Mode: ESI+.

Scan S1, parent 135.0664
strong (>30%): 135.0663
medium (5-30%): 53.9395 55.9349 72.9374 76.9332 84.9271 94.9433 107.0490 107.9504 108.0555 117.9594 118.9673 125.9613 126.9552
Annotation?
Likely inorganic or metal-containing ion. This scan alone may not settle the call. RT = 12.2 min

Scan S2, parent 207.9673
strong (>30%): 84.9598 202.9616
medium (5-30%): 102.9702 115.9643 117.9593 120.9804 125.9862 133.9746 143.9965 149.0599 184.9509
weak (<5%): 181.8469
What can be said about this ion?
Likely inorganic or metal-containing ion. RT = 12.1 min

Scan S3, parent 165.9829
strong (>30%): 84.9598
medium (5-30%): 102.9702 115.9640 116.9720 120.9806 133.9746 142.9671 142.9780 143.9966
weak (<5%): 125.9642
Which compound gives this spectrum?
Likely inorganic or metal-containing ion. RT = 12.2 min

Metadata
Acquired on: Q Exactive
Study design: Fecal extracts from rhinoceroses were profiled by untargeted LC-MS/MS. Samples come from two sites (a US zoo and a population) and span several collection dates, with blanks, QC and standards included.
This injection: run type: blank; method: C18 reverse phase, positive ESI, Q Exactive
Study: SD Zoo - Rhino fecal samples 2019
